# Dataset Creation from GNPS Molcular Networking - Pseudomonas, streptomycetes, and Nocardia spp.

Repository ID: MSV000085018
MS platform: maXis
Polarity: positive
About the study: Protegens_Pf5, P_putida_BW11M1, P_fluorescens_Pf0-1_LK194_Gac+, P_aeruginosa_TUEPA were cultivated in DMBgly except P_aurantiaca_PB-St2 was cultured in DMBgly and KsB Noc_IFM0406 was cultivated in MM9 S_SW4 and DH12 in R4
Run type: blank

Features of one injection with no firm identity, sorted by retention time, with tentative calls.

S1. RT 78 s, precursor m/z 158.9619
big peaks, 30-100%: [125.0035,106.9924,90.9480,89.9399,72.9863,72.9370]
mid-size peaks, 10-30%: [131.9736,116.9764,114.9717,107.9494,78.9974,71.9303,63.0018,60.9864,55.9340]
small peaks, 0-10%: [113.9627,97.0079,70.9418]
Likely inorganic or metal-containing ion.

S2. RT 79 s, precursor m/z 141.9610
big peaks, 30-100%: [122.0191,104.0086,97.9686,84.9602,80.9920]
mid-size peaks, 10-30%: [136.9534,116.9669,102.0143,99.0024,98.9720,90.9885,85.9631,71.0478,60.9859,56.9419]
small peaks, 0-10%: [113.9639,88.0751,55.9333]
Formula: undetermined. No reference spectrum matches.

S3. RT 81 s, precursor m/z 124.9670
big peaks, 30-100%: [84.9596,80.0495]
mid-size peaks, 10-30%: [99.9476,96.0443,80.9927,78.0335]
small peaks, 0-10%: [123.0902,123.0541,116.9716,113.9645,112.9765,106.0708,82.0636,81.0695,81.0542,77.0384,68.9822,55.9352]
Formula: undetermined. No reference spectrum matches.

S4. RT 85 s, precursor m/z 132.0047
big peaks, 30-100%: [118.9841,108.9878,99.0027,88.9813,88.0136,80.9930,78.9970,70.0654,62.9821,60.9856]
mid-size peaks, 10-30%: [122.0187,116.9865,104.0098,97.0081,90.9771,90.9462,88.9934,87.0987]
Losses from the precursor: CO to 104.0098. Formula: undetermined. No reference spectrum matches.

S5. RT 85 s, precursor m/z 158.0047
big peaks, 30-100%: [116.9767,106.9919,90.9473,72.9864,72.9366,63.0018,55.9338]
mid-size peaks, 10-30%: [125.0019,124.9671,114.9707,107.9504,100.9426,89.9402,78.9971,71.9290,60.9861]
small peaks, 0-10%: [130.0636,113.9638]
Likely inorganic or metal-containing ion.

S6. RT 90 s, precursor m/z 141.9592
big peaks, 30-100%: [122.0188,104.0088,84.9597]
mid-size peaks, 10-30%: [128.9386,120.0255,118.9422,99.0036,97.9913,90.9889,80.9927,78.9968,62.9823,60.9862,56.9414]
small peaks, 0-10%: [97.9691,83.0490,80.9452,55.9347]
Formula: undetermined. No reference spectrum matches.

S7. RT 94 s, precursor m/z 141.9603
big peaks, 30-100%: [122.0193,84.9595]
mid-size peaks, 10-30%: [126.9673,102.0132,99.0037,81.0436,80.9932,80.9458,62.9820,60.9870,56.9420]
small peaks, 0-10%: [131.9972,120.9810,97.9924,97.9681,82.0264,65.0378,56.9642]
Formula: undetermined. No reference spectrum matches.

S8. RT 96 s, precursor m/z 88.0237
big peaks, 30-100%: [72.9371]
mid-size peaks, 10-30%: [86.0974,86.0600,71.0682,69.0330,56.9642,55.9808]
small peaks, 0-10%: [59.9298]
Formula: undetermined. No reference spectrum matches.

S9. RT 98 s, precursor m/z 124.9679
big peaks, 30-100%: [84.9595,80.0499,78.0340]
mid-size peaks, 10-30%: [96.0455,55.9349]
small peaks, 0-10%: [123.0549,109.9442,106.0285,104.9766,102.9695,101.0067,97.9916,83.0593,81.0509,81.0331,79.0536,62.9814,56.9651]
Formula: undetermined. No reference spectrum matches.

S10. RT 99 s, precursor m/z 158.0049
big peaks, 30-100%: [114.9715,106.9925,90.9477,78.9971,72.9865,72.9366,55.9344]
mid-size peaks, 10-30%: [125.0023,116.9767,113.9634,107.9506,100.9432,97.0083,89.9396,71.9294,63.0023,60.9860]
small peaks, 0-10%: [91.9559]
Likely inorganic or metal-containing ion.

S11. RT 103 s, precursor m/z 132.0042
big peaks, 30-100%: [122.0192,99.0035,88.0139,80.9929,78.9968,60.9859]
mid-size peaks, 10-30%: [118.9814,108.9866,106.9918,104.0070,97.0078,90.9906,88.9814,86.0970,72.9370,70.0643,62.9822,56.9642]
Losses from the precursor: CO2 to 88.0139. Formula: undetermined. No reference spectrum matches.

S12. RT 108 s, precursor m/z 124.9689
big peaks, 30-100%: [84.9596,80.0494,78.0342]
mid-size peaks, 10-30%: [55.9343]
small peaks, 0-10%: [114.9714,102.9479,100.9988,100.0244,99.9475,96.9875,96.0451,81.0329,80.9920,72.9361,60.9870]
Formula: undetermined. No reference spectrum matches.

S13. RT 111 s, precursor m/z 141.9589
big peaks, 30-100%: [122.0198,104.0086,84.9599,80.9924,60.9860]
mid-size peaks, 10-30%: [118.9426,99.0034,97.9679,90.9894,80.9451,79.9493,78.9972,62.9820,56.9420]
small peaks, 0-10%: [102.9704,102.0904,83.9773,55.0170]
Formula: undetermined. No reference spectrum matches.

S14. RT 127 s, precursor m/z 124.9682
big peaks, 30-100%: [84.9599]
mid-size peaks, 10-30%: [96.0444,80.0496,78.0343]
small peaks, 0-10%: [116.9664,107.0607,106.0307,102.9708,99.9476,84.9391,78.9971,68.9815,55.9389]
Formula: undetermined. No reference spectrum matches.

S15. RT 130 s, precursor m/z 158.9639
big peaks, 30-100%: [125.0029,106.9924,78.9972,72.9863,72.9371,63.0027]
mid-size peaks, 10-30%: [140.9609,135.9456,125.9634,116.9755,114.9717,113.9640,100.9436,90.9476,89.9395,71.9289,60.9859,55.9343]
Likely inorganic or metal-containing ion.

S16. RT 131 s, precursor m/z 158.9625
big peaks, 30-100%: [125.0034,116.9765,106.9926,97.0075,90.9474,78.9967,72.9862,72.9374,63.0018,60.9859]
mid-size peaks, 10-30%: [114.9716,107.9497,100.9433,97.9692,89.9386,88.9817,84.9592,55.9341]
Likely inorganic or metal-containing ion.

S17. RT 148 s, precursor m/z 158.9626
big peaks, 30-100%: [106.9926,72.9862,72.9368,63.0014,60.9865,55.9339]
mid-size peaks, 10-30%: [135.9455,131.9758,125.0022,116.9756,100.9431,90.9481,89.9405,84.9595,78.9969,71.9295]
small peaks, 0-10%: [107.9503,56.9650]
Likely inorganic or metal-containing ion.

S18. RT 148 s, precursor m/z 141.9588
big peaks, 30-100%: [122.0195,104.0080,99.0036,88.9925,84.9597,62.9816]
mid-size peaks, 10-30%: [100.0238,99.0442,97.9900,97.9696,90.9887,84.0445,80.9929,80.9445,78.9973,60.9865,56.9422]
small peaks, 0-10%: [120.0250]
Losses from the precursor: CO2 to 97.9696. Formula: undetermined. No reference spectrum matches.

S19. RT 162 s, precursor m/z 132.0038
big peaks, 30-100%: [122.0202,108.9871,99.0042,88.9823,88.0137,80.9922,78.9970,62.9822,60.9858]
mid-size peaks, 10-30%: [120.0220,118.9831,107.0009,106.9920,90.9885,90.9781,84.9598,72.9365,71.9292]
Likely metal adduct ion. A better scan would help confirm this.

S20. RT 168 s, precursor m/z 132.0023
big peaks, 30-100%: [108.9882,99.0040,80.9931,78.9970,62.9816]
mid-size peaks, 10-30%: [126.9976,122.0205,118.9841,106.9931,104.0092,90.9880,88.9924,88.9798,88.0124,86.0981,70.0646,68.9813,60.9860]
Likely metal adduct ion.

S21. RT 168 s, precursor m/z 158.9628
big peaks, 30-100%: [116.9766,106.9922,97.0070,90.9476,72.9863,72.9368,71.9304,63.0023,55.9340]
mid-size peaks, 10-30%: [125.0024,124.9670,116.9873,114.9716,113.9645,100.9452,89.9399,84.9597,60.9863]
Likely inorganic or metal-containing ion.

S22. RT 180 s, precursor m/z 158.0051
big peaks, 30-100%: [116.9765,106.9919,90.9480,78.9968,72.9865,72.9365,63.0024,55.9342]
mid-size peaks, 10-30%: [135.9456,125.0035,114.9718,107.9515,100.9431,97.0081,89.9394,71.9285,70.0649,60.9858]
Likely inorganic or metal-containing ion.

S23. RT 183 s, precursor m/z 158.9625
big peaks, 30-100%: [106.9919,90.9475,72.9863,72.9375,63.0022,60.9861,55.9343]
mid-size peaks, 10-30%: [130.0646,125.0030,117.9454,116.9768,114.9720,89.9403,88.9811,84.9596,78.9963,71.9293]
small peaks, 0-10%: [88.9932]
Likely inorganic or metal-containing ion.

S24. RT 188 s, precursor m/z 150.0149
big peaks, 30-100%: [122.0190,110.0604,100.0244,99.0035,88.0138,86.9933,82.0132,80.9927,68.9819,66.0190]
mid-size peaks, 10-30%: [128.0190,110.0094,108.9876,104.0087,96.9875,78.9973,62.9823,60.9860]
Losses from the precursor: CH2O2 to 104.0087. Formula: undetermined. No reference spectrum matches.

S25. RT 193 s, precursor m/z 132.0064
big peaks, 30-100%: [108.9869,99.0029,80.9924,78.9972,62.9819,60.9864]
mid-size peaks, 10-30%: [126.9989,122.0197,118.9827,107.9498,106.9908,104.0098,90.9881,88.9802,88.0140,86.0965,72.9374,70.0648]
Formula: undetermined. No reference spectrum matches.
